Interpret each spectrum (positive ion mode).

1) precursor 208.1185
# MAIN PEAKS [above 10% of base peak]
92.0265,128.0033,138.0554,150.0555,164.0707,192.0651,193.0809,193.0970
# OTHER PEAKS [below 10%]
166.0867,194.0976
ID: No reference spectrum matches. No formula scored well. Eluted at 224 s.

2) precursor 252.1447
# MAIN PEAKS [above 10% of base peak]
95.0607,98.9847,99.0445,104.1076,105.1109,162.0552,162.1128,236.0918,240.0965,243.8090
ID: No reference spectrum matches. No formula scored well. Low-mass fragments fit 162.1128 C7H16NO3+, 104.1076 C5H14NO+, 95.0607 C5H7N2+. Commonly read as 104.1076 (choline), though other structures fit. Eluted at 224 s.

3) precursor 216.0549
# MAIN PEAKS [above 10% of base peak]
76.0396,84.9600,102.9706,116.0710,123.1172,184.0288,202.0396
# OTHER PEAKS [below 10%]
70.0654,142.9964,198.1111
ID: Likely calcium adduct ion: CaC7H14NO4+. Eluted at 225 s.

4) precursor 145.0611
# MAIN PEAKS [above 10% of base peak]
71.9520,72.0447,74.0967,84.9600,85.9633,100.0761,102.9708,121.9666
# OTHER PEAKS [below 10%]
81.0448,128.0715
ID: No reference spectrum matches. No formula scored well. Low-mass fragments fit 81.0448 C4H5N2+, 72.0447 C3H6NO+. Eluted at 228 s.

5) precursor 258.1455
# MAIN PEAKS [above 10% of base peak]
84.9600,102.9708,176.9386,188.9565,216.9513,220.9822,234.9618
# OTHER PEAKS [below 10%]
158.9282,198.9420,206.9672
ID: Reads as inorganic or metal-containing ion. Eluted at 230 s.

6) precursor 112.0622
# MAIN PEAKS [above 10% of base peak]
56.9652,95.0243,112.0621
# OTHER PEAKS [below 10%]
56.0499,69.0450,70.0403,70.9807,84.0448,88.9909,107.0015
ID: The ion is C3H6N5+. Eluted at 230 s.

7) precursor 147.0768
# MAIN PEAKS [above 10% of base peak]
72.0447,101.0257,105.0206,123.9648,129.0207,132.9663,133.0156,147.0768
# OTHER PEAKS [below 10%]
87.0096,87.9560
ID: The ion is C5H11N2O3+. A better scan would help confirm this. Eluted at 232 s.

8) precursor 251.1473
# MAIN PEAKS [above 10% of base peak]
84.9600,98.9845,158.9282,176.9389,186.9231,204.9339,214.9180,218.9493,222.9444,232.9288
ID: Reads as inorganic or metal-containing ion. Eluted at 236 s.

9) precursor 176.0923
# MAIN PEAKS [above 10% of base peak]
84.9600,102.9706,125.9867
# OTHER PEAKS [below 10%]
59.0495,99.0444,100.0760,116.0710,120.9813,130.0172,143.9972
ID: Best ion formula, uncertain: C7H14NO4+. Eluted at 238 s.

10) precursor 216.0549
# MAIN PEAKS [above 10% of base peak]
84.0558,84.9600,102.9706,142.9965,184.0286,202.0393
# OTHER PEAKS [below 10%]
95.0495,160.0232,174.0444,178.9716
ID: Likely calcium adduct ion: CaC7H14NO4+. Eluted at 246 s.

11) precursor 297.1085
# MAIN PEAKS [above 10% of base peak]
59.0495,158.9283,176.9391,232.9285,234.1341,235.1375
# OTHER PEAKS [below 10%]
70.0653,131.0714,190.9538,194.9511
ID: Reads as inorganic or metal-containing ion. A better scan would help confirm this. Eluted at 249 s.

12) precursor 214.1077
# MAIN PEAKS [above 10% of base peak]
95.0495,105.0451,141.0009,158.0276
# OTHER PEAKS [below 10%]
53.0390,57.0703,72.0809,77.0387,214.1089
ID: Best ion formula, uncertain: C10H16NO4+. The call may need more than this one scan. Some main peaks are unassigned, so the spectrum may be mixed. Eluted at 252 s.

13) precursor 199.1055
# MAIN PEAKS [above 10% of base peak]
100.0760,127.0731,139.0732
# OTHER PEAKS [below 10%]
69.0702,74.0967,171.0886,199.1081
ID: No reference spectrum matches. No formula scored well. Low-mass fragments fit 100.0760 C5H10NO+, 74.0967 C4H12N+. Eluted at 257 s.

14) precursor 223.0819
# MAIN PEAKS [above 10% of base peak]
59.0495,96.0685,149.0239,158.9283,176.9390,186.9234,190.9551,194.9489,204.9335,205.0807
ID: Reads as inorganic or metal-containing ion. Eluted at 264 s.

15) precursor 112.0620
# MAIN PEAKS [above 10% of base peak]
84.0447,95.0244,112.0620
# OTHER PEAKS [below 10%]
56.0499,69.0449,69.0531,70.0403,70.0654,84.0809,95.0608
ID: The ion is C3H6N5+. Eluted at 264 s.

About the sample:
MS platform: Q Exactive
Study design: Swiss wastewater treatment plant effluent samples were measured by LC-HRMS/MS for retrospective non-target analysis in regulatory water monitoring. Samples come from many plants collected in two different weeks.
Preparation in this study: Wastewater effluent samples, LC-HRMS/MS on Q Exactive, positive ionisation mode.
Material: wastewater effluent
Method: positive mode LC-MS/MS Q Exactive
Project: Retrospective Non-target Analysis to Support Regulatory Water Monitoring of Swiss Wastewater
Tags: wastewater, wastewater effluent
MassIVE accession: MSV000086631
